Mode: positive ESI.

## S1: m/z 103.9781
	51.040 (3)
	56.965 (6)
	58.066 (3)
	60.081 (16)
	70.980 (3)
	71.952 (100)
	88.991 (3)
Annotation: Likely inorganic or metal-containing ion. Eluted at 1476 s.

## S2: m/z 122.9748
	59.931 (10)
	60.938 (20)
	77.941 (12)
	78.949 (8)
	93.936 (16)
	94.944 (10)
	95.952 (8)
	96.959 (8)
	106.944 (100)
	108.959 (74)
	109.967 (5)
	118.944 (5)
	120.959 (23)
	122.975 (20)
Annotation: Likely inorganic or metal-containing ion. Eluted at 1479 s.

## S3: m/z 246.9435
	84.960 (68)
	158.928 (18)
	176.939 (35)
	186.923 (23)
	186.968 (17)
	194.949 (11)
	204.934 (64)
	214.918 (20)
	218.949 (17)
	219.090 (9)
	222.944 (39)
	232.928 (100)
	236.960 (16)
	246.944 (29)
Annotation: Likely inorganic or metal-containing ion. Eluted at 1479 s.

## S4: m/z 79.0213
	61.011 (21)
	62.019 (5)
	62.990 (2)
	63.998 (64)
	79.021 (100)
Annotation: Dimethyl sulfoxide, C[S+](C)[O-]; C2H6OS, [M+H]+. No standard was run. Eluted at 1482 s.
Peak assignments: 79.021 = C2H7OS+ precursor | 61.011 = C2H5S+
Possible structures for C2H6OS [M+H]+ (probability): Dimethyl sulfoxide, C[S+](C)[O-] (0.90) | something else (0.10)

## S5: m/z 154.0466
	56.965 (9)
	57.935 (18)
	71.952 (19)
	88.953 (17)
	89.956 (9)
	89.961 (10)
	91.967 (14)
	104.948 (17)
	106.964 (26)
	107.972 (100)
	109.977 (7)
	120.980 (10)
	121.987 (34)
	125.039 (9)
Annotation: Likely inorganic or metal-containing ion. Eluted at 1484 s.

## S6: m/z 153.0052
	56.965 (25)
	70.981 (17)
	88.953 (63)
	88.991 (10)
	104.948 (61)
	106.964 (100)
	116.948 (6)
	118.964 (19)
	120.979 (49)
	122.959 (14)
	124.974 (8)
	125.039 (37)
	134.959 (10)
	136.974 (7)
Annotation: Likely inorganic or metal-containing ion. Eluted at 1484 s.

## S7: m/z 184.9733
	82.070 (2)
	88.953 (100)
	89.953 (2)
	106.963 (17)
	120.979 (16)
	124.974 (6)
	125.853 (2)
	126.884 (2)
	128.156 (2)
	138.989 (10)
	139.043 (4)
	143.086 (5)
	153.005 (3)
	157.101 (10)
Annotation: Likely inorganic or metal-containing ion. Eluted at 1484 s.

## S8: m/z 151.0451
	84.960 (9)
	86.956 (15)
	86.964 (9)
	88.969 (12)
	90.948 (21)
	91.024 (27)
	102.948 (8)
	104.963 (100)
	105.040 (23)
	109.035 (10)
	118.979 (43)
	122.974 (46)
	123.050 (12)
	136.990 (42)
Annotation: Neutral losses: CO to 123.050, C2H2O to 109.035, CH2O2 to 105.040, C2H4O2 to 91.024. Eluted at 1485 s.

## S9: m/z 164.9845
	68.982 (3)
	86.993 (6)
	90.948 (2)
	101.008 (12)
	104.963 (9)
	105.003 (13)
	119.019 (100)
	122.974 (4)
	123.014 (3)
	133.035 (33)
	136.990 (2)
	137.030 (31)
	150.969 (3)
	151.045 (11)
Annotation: Likely inorganic or metal-containing ion. A better scan would help confirm this. Eluted at 1486 s.

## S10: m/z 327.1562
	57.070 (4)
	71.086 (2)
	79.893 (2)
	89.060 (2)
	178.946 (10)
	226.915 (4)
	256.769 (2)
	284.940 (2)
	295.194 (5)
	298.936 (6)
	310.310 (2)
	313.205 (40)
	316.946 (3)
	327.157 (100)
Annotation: By mass alone: 89.060 C4H9O2+, 57.070 C4H9+. Eluted at 1486 s.

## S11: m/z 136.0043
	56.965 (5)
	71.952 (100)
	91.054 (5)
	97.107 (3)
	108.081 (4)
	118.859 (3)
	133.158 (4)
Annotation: Likely inorganic or metal-containing ion. Eluted at 1487 s.

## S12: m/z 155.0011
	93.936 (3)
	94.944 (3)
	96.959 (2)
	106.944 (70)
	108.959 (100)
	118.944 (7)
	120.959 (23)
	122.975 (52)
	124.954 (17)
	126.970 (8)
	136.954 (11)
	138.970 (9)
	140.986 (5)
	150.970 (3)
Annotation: Neutral losses: CH4O to 122.975, C2H6O to 108.959. Eluted at 1487 s.

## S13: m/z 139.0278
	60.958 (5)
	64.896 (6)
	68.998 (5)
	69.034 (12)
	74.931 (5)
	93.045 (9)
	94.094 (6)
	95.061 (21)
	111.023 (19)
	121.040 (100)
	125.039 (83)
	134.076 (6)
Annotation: By mass alone: 69.034 C4H5O+. Eluted at 1488 s.

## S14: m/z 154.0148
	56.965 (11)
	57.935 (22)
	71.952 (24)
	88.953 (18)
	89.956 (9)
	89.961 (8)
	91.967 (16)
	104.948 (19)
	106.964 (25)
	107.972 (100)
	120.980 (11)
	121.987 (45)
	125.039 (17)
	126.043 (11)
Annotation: Likely inorganic or metal-containing ion. Eluted at 1489 s.

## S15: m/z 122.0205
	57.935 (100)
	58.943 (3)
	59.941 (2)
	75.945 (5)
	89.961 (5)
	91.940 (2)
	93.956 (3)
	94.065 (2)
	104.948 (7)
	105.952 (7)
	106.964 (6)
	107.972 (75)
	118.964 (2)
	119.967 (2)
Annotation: Likely inorganic or metal-containing ion. Eluted at 1489 s.

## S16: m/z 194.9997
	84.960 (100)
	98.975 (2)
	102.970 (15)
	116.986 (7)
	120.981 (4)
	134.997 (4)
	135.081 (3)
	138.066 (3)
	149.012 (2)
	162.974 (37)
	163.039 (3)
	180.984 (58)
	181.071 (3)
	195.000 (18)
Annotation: Likely inorganic or metal-containing ion. Eluted at 1490 s.

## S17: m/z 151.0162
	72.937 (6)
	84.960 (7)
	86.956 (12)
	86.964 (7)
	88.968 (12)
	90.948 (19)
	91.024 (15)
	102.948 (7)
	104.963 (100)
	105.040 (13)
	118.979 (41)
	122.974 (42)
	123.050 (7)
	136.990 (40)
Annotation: Likely inorganic or metal-containing ion. Eluted at 1490 s.

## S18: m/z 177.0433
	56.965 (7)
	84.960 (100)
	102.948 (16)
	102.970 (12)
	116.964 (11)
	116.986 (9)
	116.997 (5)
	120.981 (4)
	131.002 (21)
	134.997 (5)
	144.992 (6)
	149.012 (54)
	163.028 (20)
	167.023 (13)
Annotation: Likely calcium adduct ion: CaC5H13O4+. Eluted at 1492 s.

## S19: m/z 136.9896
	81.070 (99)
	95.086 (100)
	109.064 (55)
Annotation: Likely iron adduct ion: FeC2H9O3+. A better scan would help confirm this. Eluted at 1493 s.

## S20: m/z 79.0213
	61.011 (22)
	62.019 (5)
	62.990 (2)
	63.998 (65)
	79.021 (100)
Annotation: Dimethyl sulfoxide, C[S+](C)[O-]; C2H6OS, [M+H]+. No standard was run. Eluted at 1493 s.
Peak assignments: 79.021 = C2H7OS+ precursor | 61.011 = C2H5S+
Possible structures for C2H6OS [M+H]+ (probability): Dimethyl sulfoxide, C[S+](C)[O-] (0.90) | something else (0.10)

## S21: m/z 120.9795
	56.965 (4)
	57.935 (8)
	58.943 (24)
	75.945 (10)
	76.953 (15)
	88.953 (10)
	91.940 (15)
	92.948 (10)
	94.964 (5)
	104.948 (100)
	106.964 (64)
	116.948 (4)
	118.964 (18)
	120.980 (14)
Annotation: Likely inorganic or metal-containing ion. Eluted at 1493 s.

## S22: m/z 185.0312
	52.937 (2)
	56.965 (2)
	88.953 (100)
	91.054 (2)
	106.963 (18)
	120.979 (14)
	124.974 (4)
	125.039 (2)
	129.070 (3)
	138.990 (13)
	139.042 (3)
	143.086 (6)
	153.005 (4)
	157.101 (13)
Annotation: Likely inorganic or metal-containing ion. Eluted at 1493 s.

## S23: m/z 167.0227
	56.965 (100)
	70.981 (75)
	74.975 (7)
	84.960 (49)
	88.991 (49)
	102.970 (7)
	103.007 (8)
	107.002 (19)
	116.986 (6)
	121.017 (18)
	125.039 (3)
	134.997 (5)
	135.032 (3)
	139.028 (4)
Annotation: Likely inorganic or metal-containing ion. Eluted at 1494 s.

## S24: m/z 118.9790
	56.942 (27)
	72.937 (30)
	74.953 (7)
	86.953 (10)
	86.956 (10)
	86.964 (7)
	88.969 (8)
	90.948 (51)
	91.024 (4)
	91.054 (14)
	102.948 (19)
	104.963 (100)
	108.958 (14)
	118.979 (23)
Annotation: Likely inorganic or metal-containing ion. Eluted at 1496 s.

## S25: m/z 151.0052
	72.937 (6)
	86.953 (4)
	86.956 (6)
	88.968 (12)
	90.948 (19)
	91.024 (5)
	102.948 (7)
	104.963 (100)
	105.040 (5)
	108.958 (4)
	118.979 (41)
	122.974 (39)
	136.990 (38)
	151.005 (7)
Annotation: Likely iron adduct ion: FeC3H11O3+. Eluted at 1497 s.

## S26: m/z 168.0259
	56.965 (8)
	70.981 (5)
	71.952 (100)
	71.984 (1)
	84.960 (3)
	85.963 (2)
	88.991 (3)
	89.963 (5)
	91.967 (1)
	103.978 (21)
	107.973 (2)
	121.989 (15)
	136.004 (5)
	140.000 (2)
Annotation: Likely inorganic or metal-containing ion. Eluted at 1498 s.

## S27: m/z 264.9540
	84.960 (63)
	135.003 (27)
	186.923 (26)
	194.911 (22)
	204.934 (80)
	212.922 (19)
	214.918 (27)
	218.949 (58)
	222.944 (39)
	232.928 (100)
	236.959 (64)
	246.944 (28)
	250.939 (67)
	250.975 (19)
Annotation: Likely inorganic or metal-containing ion. Eluted at 1499 s.

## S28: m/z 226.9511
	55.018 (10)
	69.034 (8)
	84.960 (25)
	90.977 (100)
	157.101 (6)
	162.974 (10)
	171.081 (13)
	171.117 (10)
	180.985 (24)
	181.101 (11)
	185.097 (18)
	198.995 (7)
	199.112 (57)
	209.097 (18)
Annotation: Likely salt cluster ion: C3HO4F3Na3+. Eluted at 1499 s.

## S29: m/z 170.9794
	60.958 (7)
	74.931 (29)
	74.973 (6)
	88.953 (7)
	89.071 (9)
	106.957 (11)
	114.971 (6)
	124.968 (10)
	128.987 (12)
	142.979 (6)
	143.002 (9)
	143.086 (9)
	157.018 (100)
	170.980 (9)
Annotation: Likely chromium adduct ion: CrC2H7N4S+. Eluted at 1500 s.

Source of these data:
MS platform: Q Exactive HF
Method: LC-HRMS Q Exactive HF, positive mode
Setting: river, Luxembourg monitoring
Extract: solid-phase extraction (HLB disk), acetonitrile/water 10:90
Material: river surface water
Dataset: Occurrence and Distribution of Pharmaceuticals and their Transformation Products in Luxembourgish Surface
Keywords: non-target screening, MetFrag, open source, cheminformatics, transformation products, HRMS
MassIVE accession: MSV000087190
